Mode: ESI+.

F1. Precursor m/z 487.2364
**vs, >70%** 353.247 433.203 [C24H33O5S+ (3 H2O lost)] 451.216 [C24H35O6S+ (2 H2O lost)]
**s, 30-70%** 145.100 147.117 [C11H15+] 335.238 [C21H35OS+ (C3H4O7 lost)] 371.258 [C21H39O3S+ (C3O5 lost)]
**m, 10-30%** 131.083 133.100 [C10H13+] 143.086 [C11H11+] 159.112 161.096 [C11H13O+] 197.133 [C15H17+] 199.148 [C15H19+] 205.120 223.146 225.165 227.141 [C16H19O+] 259.167 [C17H23O2+] 317.226 333.223 [C21H33OS+ (C3H6O7 lost)] 336.241 351.232 354.250 415.192 [C24H31O4S+ (H8O4 lost)] 434.207 449.200 452.214
Annotation?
Tentative composition C24H39O8S+. Estimated probability 0.53. Retention 254 s.

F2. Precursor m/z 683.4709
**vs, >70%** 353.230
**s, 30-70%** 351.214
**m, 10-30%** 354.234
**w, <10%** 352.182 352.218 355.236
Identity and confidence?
Tentative composition C36H68NaO10+. Estimated probability 0.52. Retention 311 s.

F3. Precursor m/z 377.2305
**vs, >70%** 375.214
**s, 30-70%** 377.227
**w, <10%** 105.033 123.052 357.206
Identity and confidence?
Tentative composition C20H34NaO5+. Retention 330 s.

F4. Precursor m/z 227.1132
**vs, >70%** 142.086 [C7H12NO2+ (C2H3N3O lost)]
**s, 30-70%** 110.071 [C5H8N3+ histidine immonium]
**m, 10-30%** 114.055 [C5H8NO2+ (C4H7N3O lost)] 137.046 [C5H5N4O+ (C4H10O2 lost)]
**w, <10%** 70.066 [C4H8N+ (C5H7N3O3 lost)] 83.059 95.059 [C5H7N2+ (C4H8N2O3 lost)] 96.066 96.080 98.059 111.072 112.051 114.091 [C6H12NO+ (C3H3N3O2 lost)] 116.071 122.072 [C6H8N3+ (C3H7NO3 lost)] 124.076 [C7H10NO+ (C2H5N3O2 lost)] 126.091 127.032 137.004 143.089 156.077 [C6H10N3O2+ (C3H5NO lost)] 164.079 167.087 169.096 170.082 [C8H12NO3+ (CH3N3 lost)] 181.100
Which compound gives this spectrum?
[M+H]+ of C9H14N4O3, probably Carnosine, NCCC(=O)NC(Cc1cnc[nH]1)C(=O)O. Estimated probability 0.81. Retention 18 s.
Candidates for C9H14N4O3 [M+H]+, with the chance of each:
Carnosine, NCCC(=O)NC(Cc1cnc[nH]1)C(=O)O: 0.81
not listed: 0.19

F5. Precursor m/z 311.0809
**vs, >70%** 156.076 [C6H10N3O2+ (C6H5NO2S lost)]
**s, 30-70%** 108.044 [C6H6NO+] 156.011 [C6H6NO2S+ (C6H9N3O2 lost)]
**m, 10-30%** 92.050 [C6H6N+] 154.060 [C6H8N3O2+ (C6H7NO2S lost)] 245.102 [C12H13N4O2+ (H2O2S lost)] 311.081 [C12H15N4O4S+ precursor]
**w, <10%** 93.055 109.046 110.059 120.056 124.051 125.058 127.050 141.054 [C7H9O3+ (C5H6N4OS lost)] 155.069 [C8H11O3+ (C4H4N4OS lost)] 157.013 157.079 158.008 173.058 218.022 [C6H8N3O4S+ (C6H7N lost)] 230.079 246.105
What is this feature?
[M+H]+ of C12H14N4O4S, probably Sulfadimethoxine, COc1cc(NS(=O)(=O)c2ccc(N)cc2)nc(OC)n1. Estimated probability 0.79. Retention 261 s.
Candidates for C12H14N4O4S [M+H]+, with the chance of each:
Sulfadimethoxine, COc1cc(NS(=O)(=O)c2ccc(N)cc2)nc(OC)n1: 0.79
sulphamoprine, COc1cc(OC)nc(NS(=O)(=O)c2ccc(N)cc2)n1: 0.09
Sulfadoxine, COc1ncnc(NS(=O)(=O)c2ccc(N)cc2)c1OC: 0.05
not listed: 0.07

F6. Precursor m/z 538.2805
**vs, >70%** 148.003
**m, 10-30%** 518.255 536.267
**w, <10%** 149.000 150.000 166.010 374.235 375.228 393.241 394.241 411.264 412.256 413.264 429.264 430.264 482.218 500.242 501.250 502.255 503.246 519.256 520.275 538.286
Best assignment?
C26H45NNaO7S+; most likely C26H45NO7S as [M+Na]+. No structure assigned. Likely class: Steroids and steroid derivatives. Estimated probability 0.96. Retention 281 s.
Candidates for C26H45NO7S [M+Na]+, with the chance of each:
CC(CCC(=O)NCCS(=O)(=O)O)C1CCC2C3(O)CCC4CC(O)CCC4(C)C3CC(O)C12C: 0.05
CC(CCC(=O)NCCS(=O)(=O)O)C1CCC2C3CC(O)C4CC(O)CCC4(C)C3CC(O)C12C: 0.04
taurohyocholic acid, CC(CCC(=O)NCCS(=O)(=O)O)C1CCC2C3C(O)C(O)C4CC(O)CCC4(C)C3CCC12C: 0.03
not listed: 0.88

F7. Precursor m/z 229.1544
**vs, >70%** 142.086 [C7H12NO2+ (C4H9NO lost)] 229.154 [C11H21N2O3+ precursor]
**m, 10-30%** 70.067 114.055 [C5H8NO2+ (C6H13NO lost)]
**w, <10%** 84.045 85.027 96.080 98.057 110.072 114.092 [C6H12NO+ (C5H9NO2 lost)] 124.076 [C7H10NO+ (C4H11NO2 lost)] 127.034 143.091 144.091 156.076
What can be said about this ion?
Tentatively Tmap, CC(C(=O)N1CCCC1C(=O)[O-])[N+](C)(C)C (C11H21N2O3, [M]+). Estimated probability 0.67. Retention 24 s.
Candidates, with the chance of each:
Tmap, CC(C(=O)N1CCCC1C(=O)[O-])[N+](C)(C)C as [M]+: 0.67
C[N+](C)(C)CCC(=O)N1CCCC1C(=O)O as [M]+ (in silico): 0.03
not listed: 0.30

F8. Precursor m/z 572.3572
**vs, >70%** 518.331 [C30H48NO4S+ (3 H2O lost)]
**s, 30-70%** 393.315 519.335
**m, 10-30%** 145.099 227.179 [C17H23+] 253.192 255.211 [C19H27+] 394.320 516.313
**w, <10%** 121.100 [C9H13+] 126.019 [C5H4NO3+] 147.115 159.119 [C9H19S+] 173.133 [C13H17+] 213.166 [C13H25S+] 215.178 [C16H23+] 225.163 [C17H21+] 241.194 [C18H25+] 254.199 262.111 [C11H20NO4S+] 264.129 281.226 [C21H29+] 283.206 [C20H27O+] 304.157 [C14H26NO4S+] 335.278 517.318 520.323 536.339 [C30H50NO5S+ (2 H2O lost)]
What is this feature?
C30H54NO7S+; most likely C30H53NO7S as [M+H]+. No structure assigned. Likely class: Steroids and steroid derivatives. Estimated probability 0.84. Retention 335 s.
Candidates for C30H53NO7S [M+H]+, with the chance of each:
CC(CCC(C)C1CCC2C3C(O)CC4CC(O)CCC4(C)C3CC(O)C12C)C(C)C(=O)NCCS(=O)(=O)O (in silico): 0.11
CC(C)C(CCC(C)C1CCC2C3C(O)CC4CC(O)CCC4(C)C3CC(O)C12C)C(=O)NCCS(=O)(=O)O (in silico): 0.03
not listed: 0.86

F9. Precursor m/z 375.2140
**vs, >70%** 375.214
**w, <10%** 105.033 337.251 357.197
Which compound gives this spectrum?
C20H32NaO5+; most likely C20H32O5 as [M+Na]+. No structure assigned. Retention 331 s.

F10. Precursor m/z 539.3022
**vs, >70%** 459.344 [C27H48NaO4+ (SO3 lost)]
**s, 30-70%** 460.349
**m, 10-30%** 441.335 [C27H46NaO3+ (H2O4S lost)]
**w, <10%** 107.084 120.957 184.071 383.324 385.340 401.344 403.342 405.304 423.326 442.336 443.340 461.352 465.283 477.355 504.309 506.327
Best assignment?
C27H48NaO7S+; most likely C27H48O7S as [M+Na]+. No structure assigned. Estimated probability 0.86. Retention 354 s.

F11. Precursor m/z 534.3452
**vs, >70%** 401.342 [C24H49O2S+ (C3H3NO5 lost)] 459.345
**s, 30-70%** 383.331 402.345 463.285 [C27H43O4S+ (H9NO3 lost)]
**m, 10-30%** 365.326 384.331 464.297 [C27H44O4S+•] 481.296 [C27H45O5S+ (2 H2O + NH3 lost)]
**w, <10%** 109.104 133.102 [C10H13+] 135.118 147.113 161.128 184.074 [C12H10NO+] 215.180 227.179 [C17H23+] 253.199 [C16H29S+] 262.110 [C11H20NO4S+] 269.224 275.234 289.256 [C17H37OS+] 355.191 366.326 403.350 441.337 [C26H49O3S+ (CH3NO4 lost)] 454.390 [C27H52NO4+ (SO3 lost)] 482.301
What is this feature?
Tentative composition C27H52NO7S+. Another ion of the same compound would help confirm this. Estimated probability 0.52. Retention 356 s.

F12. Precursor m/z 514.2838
**vs, >70%** 335.236 [C24H31O+ (C2H13NO6S lost)]
**s, 30-70%** 126.021 [C2H8NO3S+] 208.063 [C7H14NO4S+] 353.247 [C24H33O2+ (C2H11NO5S lost)] 460.251 [C26H38NO4S+ (3 H2O lost)] 478.263 [C26H40NO5S+ (2 H2O lost)]
**m, 10-30%** 225.127 [C16H17O+] 227.143 [C16H19O+] 253.159 [C18H21O+] 307.241 [C23H31+] 317.226 [C24H29+ (C2H15NO7S lost)] 325.252 [C23H33O+ (C3H11NO6S lost)] 336.240 354.251 461.255 479.266
**w, <10%** 159.116 [C12H15+] 183.114 197.132 [C15H17+] 199.148 [C15H19+] 209.131 [C16H17+] 211.147 [C16H19+] 225.163 [C17H21+] 235.148 [C18H19+] 241.158 [C17H21O+] 293.226 350.143 480.262
Which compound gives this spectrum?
Tentatively 7-oxo-taurodeoxycholate, CC(CCC(=O)NCCS(=O)(=O)O)C1CCC2C3C(=O)CC4CC(O)CCC4(C)C3CC(O)C12C (C26H43NO7S, [M+H]+). Likely class: Steroids and steroid derivatives. Estimated probability 0.51. Retention 284 s.
Candidates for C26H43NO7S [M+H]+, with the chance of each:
7-oxo-taurodeoxycholate, CC(CCC(=O)NCCS(=O)(=O)O)C1CCC2C3C(=O)CC4CC(O)CCC4(C)C3CC(O)C12C: 0.51
not listed: 0.49

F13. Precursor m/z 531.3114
**vs, >70%** 478.260 [C26H40NO5S+ (2 H2O + NH3 lost)]
**s, 30-70%** 148.002 208.063 [C7H14NO4S+] 335.236 353.245 460.250 [C26H38NO4S+ (H9NO3 lost)]
**m, 10-30%** 126.022 [C2H8NO3S+] 227.144 [C16H19O+] 317.227 336.240 355.264 393.238 [C21H33N2O5+ (C5H14O2S lost)] 411.262 [C25H35N2O3+ (CH12O4S lost)] 461.259 [C26H39NO4S+•] 462.261 479.269 [C26H41NO5S+•] 480.275 496.273 [C26H42NO6S+ (H2O + NH3 lost)] 500.241 518.254
**w, <10%** 225.154 253.197 [C16H29S+] 307.246 325.254 [C20H37OS+] 337.248 [C19H33N2O3+ (C7H14O4S lost)] 354.258 481.275 [C25H41N2O5S+ (CH6O2 lost)] 497.277
What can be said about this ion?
C26H47N2O7S+; most likely C26H43NO7S as [M+NH4]+. No structure assigned. Estimated probability 0.83. Retention 285 s.
Candidates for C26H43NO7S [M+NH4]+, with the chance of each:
7-oxo-taurodeoxycholate, CC(CCC(=O)NCCS(=O)(=O)O)C1CCC2C3C(=O)CC4CC(O)CCC4(C)C3CC(O)C12C: 0.17
CC(C=CC(=O)NCCS(=O)(=O)O)C1CCC2C3C(O)C(O)C4CC(O)CCC4(C)C3CCC12C: 0.03
not listed: 0.80

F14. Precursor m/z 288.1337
**vs, >70%** 124.086 [C6H10N3+ (C9H8O3 lost)]
**s, 30-70%** 170.091 [C7H12N3O2+ (C8H6O lost)]
**m, 10-30%** 109.077 [C6H9N2+ (C9H9NO3 lost)]
**w, <10%** 91.054 [C7H7+ (C8H11N3O3 lost)] 201.054 [C12H9O3+ (C3H9N3 lost)] 242.133
Identity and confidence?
The ion is C15H18N3O3+. Likely class: Carboxylic acids and derivatives. This scan alone may not settle the call. Estimated probability 0.97. Retention 56 s.

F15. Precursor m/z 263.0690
**vs, >70%** 142.032 [C6H8NOS+ (C3H7NO4 lost)]
**m, 10-30%** 80.050 [C5H6N+ (C4H9NO5S lost)] 85.029 114.036 [C5H8NS+ (C4H7NO5 lost)] 120.082 [C8H10N+ (CH5NO5S lost)]
**w, <10%** 84.045 [C4H6NO+ (C5H9NO4S lost)] 96.043 97.010 [C5H5S+ (C4H10N2O5 lost)] 99.028 102.056 [C4H8NO2+ (C5H7NO3S lost)] 103.053 108.045 [C6H6NO+ (C3H9NO4S lost)] 115.039 116.016 [C4H6NOS+ (C5H9NO4 lost)] 130.048 132.078 143.038 144.023 160.044 170.029 200.035 200.126
Identity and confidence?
C9H15N2O5S+; most likely C9H14N2O5S as [M+H]+. No structure assigned. Likely class: Carboxylic acids and derivatives. Estimated probability 0.77. Retention 27 s.

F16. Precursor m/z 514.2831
**vs, >70%** 325.253 [C23H33O+ (C3H11NO6S lost)]
**s, 30-70%** 307.242 [C23H31+] 335.237 [C24H31O+ (C2H13NO6S lost)] 353.249 371.258
**m, 10-30%** 126.021 [C2H8NO3S+] 147.114 199.148 [C15H19+] 208.063 [C7H14NO4S+] 245.153 [C16H21O2+] 326.255 354.251 372.259 462.268 478.263 [C26H40NO5S+ (2 H2O lost)] 496.274 [C26H42NO6S+ (H2O lost)]
**w, <10%** 145.100 [C11H13+] 157.101 [C12H13+] 159.117 [C12H15+] 211.149 [C16H19+] 213.163 [C16H21+] 229.158 [C16H21O+] 308.247 336.242 389.266 [C24H37O4+ (C2H7NO3S lost)] 460.252 [C26H38NO4S+ (3 H2O lost)] 497.282 514.285 [C26H44NO7S+ precursor]
Annotation?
[M+H]+ of C26H43NO7S; a weak lead is CC(CCC(=O)NCCS(=O)(=O)O)C1CCC2C3C(O)CC4CC(O)CCC4(C)C3CC(=O)C12C or something close to it. Likely class: Steroids and steroid derivatives. Estimated probability 0.64. Retention 272 s.
Candidates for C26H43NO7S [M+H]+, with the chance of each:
CC(CCC(=O)NCCS(=O)(=O)O)C1CCC2C3C(O)CC4CC(O)CCC4(C)C3CC(=O)C12C: 0.41
not listed: 0.59

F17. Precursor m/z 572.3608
**vs, >70%** 518.330 [C30H48NO4S+ (3 H2O lost)]
**s, 30-70%** 393.313 [C28H41O+ (C2H13NO6S lost)] 519.334
**m, 10-30%** 159.116 [C12H15+] 253.196 [C19H25+] 255.211 [C19H27+] 264.126 [C11H22NO4S+] 357.277 [C24H37O2+] 520.334
**w, <10%** 95.084 126.020 145.100 [C11H13+] 147.114 161.128 187.149 [C14H19+] 199.147 [C15H19+] 213.164 [C16H21+] 227.182 [C14H27S+] 241.195 [C18H25+] 267.210 [C20H27+] 279.208 [C21H27+] 281.229 [C18H33S+] 358.283 365.320 [C27H41+] 394.318 489.352 516.307 536.342 [C30H50NO5S+ (2 H2O lost)]
Which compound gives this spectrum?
C30H54NO7S+; most likely C30H53NO7S as [M+H]+. No structure assigned. Likely class: Steroids and steroid derivatives. This scan alone may not settle the call. Estimated probability 0.77. Retention 345 s.
Candidates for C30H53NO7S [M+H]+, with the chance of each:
CC(CCC(C)C1CCC2C3C(O)CC4CC(O)CCC4(C)C3CC(O)C12C)C(C)C(=O)NCCS(=O)(=O)O (in silico): 0.09
CC(C)C(CCC(C)C1CCC2C3C(O)CC4CC(O)CCC4(C)C3CC(O)C12C)C(=O)NCCS(=O)(=O)O (in silico): 0.03
not listed: 0.88

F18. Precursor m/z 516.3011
**vs, >70%** 126.021 [C2H8NO3S+] 148.003 355.263 [C24H35O2+ (C2H11NO5S lost)] 480.278 [C26H42NO5S+ (2 H2O lost)] 502.259
**s, 30-70%** 337.252 [C24H33O+ (C2H13NO6S lost)] 462.267 [C26H40NO4S+ (3 H2O lost)]
**m, 10-30%** 159.117 [C12H15+] 213.163 [C16H21+] 227.178 [C17H23+] 338.257 356.268 463.271 481.280 503.263
**w, <10%** 85.067 121.102 128.018 [CH6NO6+] 145.103 [C8H17S+] 177.122 208.063 [C7H14NO4S+] 231.175 [C16H23O+] 243.169 309.255 319.242 [C24H31+ (C2H15NO7S lost)] 461.270 464.268 [C22H42NO7S+ (C4H4 lost)] 482.275
Annotation?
[M+H]+ of C26H45NO7S; probably taurohyocholic acid, CC(CCC(=O)NCCS(=O)(=O)O)C1CCC2C3C(O)C(O)C4CC(O)CCC4(C)C3CCC12C or a near isomer. Likely class: Steroids and steroid derivatives. Estimated probability 0.78. Retention 304 s.
Candidates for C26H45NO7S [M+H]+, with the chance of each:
taurohyocholic acid, CC(CCC(=O)NCCS(=O)(=O)O)C1CCC2C3C(O)C(O)C4CC(O)CCC4(C)C3CCC12C: 0.10
CC(CCC(=O)NCCS(=O)(=O)O)C1CCC2C3(O)CCC4CC(O)CCC4(C)C3CC(O)C12C: 0.04
not listed: 0.86

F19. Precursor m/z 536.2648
**vs, >70%** 148.003
**s, 30-70%** 518.253 [C26H41NNaO6S+ (H2O lost)]
**m, 10-30%** 393.238 411.255 519.254 536.262 [C26H43NNaO7S+ precursor]
**w, <10%** 126.022 [C2H8NO3S+] 149.006 150.003 337.253 375.232 383.306 394.243 412.251 462.268 [C26H40NO4S+ (H3NaO3 lost)] 480.266 500.246 502.251 520.266 521.256
Best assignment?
[M+Na]+ of C26H43NO7S; a weak lead is CC(CCC(=O)NCCS(=O)(=O)O)C1CCC2C3C(O)CC4CC(O)CCC4(C)C3CC(=O)C12C or something close to it. Likely class: Steroids and steroid derivatives. Estimated probability 0.62. Retention 282 s.

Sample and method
Source given for the study: food metagenome
Mass spectrometer: maXis
Material: food and beverage
Method: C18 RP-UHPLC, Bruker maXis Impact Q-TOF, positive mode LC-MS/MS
Extract: ethanol
Dataset: Global Foodomics dataset 3500
